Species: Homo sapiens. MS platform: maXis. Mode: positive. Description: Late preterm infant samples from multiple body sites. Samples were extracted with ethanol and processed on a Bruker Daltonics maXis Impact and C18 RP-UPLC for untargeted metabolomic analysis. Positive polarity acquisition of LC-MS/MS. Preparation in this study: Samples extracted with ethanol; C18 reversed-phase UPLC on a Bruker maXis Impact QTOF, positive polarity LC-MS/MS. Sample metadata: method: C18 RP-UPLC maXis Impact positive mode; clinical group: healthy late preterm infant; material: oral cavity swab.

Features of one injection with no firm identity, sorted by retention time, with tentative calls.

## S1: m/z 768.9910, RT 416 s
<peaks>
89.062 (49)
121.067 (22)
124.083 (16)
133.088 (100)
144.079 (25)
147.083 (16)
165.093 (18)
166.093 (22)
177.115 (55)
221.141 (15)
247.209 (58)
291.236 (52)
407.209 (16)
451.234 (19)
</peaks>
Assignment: Small ions: 89.062 C4H9O2+.

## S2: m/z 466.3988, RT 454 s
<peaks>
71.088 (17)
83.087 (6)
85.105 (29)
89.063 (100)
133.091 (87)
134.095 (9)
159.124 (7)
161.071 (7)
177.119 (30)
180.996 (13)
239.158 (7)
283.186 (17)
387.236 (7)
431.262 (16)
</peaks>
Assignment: Small ions: 83.087 C6H11+.

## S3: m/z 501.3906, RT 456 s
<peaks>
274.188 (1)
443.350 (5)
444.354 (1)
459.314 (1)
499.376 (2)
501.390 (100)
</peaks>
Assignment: Ranked ion formulas (unconfirmed): C27H53N2O6+ (score 0.10, explains 87%).

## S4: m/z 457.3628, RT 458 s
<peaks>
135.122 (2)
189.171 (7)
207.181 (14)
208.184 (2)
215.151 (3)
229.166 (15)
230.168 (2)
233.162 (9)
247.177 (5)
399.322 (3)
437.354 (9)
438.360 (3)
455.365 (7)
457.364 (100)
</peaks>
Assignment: Precursor loses HF to 437.354.

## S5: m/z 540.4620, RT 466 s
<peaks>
85.103 (14) C6H13+
89.063 (65)
95.089 (9)
133.090 (100)
141.167 (9)
177.118 (36)
197.235 (14)
283.186 (8)
283.272 (8)
327.211 (26)
340.330 (25)
523.437 (12) C32H59O5+ (NH3 lost)
537.387 (10)
538.354 (8)
</peaks>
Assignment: Ion formula probably C32H62NO5+. A better scan would help confirm this.

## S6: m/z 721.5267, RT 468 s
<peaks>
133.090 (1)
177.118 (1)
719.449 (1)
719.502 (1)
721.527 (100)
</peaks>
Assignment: Ion formula probably C40H74NaO9+. Another ion of the same compound would help confirm this.

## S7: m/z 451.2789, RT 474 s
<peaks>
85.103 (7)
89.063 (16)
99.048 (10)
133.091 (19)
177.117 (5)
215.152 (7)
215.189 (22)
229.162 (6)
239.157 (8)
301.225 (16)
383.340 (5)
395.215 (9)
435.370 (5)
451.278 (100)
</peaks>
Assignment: Ion formula probably C27H40NaO4+. Another ion of the same compound would help confirm this.

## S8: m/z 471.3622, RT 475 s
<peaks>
99.048 (38)
215.187 (86)
216.196 (30) C12H26NO2+
229.203 (37)
261.118 (22)
301.229 (86) C19H29N2O+
302.231 (26)
383.344 (35) C26H43N2+ (C3H4O3 lost)
409.325 (25) C27H41N2O+ (C2H6O2 lost)
425.344 (27)
451.336 (22)
453.351 (100) C29H45N2O2+ (H2O lost)
454.353 (34)
469.342 (31)
</peaks>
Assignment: Ion formula probably C29H47N2O3+. A better scan would help confirm this.

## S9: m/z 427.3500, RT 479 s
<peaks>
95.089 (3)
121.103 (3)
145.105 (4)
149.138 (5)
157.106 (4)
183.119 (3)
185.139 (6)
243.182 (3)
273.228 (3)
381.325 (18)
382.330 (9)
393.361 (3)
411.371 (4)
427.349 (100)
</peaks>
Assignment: Precursor loses H2S to 393.361. Small ions: 149.138 C5H17N4O+, 121.103 C9H13+.

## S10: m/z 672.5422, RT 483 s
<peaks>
85.103 (7) C6H13+
89.063 (63)
117.095 (9)
133.090 (100)
134.094 (10)
141.166 (8)
177.117 (52)
197.232 (12)
285.289 (11)
329.313 (7)
655.512 (16) C38H71O8+ (NH3 lost)
669.485 (11)
670.485 (8)
672.535 (24) C38H74NO8+ (precursor)
</peaks>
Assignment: Ion formula probably C38H74NO8+. A better scan would help confirm this.

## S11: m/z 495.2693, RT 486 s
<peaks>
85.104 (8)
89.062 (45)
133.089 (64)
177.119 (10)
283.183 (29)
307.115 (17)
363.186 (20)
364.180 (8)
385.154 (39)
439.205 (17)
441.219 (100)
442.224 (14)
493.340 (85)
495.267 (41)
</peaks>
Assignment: Ion formula probably C30H40O4P+. A better scan would help confirm this.

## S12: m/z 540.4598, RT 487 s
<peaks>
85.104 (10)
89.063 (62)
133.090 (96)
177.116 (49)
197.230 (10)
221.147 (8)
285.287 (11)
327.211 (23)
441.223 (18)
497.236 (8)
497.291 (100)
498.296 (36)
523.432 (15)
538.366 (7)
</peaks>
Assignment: Precursor loses NH3 to 523.432.

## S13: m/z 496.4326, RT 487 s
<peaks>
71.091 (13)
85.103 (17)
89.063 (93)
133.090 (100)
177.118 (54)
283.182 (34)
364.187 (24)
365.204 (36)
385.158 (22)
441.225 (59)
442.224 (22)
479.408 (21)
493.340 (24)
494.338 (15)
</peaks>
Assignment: Precursor loses NH3 to 479.408. Small ions: 85.103 C6H13+.

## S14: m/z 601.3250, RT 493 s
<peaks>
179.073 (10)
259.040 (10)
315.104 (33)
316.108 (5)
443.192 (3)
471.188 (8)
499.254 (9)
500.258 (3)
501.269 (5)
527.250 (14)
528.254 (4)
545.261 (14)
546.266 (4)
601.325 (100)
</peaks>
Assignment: Precursor loses C4H8 to 545.261. Ranked ion formulas (unconfirmed): C30H49O12+ (score 0.16, explains 94%).

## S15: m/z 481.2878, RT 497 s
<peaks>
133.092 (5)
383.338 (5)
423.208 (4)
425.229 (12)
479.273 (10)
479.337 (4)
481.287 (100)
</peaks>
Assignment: Ion formula probably C32H37N2O2+. A better scan would help confirm this.

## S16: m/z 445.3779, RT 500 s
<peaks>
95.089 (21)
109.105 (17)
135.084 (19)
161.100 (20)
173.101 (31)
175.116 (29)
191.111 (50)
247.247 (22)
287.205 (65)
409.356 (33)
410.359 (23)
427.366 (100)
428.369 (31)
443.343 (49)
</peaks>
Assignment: Precursor loses H2O to 427.366, 2 H2O to 409.356.

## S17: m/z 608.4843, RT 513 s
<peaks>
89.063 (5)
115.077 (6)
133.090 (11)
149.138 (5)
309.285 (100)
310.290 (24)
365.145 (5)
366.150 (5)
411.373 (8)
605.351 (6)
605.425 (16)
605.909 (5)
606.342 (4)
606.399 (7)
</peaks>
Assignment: Ion formula probably C34H67NNaO6+. Another ion of the same compound would help confirm this. Much of the strong signal is not assigned to this ion.

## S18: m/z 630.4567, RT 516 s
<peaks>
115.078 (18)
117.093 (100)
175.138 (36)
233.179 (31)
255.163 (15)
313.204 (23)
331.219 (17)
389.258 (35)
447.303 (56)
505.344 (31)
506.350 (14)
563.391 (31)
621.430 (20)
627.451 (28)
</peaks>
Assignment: Ion formula probably C32H65NNaO9+. Another ion of the same compound would help confirm this.

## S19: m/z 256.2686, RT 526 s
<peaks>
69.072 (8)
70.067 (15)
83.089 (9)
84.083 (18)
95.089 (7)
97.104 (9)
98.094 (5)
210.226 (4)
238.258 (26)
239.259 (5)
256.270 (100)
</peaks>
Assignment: Precursor loses H2O to 238.258, C2H6O to 210.226.

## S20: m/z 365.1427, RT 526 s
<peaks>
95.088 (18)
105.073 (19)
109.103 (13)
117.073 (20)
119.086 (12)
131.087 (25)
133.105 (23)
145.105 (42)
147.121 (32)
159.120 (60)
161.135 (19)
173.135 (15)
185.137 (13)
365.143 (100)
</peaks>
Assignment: Small ions: 109.103 C8H13+. Ranked ion formulas (unconfirmed): C19H25O5S+ (score 0.34, explains 80%).

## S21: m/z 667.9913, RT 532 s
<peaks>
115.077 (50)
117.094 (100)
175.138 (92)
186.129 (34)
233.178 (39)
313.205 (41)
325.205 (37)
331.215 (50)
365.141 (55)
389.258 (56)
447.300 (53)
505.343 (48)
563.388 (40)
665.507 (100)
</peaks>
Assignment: Small ions: 115.077 C6H11O2+.

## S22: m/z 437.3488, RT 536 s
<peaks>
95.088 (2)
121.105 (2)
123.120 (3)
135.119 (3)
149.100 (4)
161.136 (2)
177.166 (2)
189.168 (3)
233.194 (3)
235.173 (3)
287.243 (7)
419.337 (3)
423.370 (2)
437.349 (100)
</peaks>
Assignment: Precursor loses H2O to 419.337. Small ions: 135.119 C10H15+.

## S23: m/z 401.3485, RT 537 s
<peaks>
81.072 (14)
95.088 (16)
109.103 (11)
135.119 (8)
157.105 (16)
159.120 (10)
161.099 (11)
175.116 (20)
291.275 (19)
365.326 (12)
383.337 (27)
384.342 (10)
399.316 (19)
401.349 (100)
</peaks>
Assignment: Precursor loses H2O to 383.337, 2 H2O to 365.326. Small ions: 109.103 C8H13+.

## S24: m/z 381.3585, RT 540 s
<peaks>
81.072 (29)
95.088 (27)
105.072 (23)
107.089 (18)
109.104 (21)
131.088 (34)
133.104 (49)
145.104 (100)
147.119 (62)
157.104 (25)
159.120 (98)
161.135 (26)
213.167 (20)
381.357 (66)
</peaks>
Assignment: Small ions: 81.072 C6H9+.

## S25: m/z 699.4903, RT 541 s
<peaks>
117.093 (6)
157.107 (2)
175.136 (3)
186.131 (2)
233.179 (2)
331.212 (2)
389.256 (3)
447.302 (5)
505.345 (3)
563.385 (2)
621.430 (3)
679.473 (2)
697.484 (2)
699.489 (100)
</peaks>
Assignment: Ion formula probably C39H72O8P+. Another ion of the same compound would help confirm this.

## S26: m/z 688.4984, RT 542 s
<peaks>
99.082 (24) C6H11O+
117.094 (100)
157.125 (32)
175.136 (88)
233.181 (54)
313.207 (36)
331.216 (27)
389.258 (73) C20H37O7+
447.299 (77) C23H43O8+
505.342 (83) C26H49O9+
506.342 (25)
563.385 (56) C29H55O10+
621.427 (39)
679.469 (49)
</peaks>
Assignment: Ion formula probably C37H70NO10+. Another ion of the same compound would help confirm this.

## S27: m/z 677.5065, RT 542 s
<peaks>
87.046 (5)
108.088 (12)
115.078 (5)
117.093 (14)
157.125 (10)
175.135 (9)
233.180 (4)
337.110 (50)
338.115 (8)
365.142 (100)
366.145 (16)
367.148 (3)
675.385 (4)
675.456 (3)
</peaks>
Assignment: Ion formula probably C37H70N2NaO7+. A better scan would help confirm this.

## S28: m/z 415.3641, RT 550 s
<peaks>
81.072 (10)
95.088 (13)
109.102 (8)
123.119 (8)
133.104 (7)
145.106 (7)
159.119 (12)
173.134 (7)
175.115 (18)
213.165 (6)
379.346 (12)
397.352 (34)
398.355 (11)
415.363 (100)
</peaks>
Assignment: Precursor loses H2O to 397.352, 2 H2O to 379.346. Small ions: 123.119 C9H15+, 109.102 C8H13+.

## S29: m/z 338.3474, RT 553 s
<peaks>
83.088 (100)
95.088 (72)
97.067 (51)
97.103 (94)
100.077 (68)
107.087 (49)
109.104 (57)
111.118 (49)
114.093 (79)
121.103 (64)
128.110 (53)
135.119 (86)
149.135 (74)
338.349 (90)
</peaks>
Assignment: Small ions: 114.093 C6H12NO+, 111.118 C8H15+, 107.087 C8H11+, 100.077 C5H10NO+, 97.067 C6H9O+, 95.088 C7H11+.
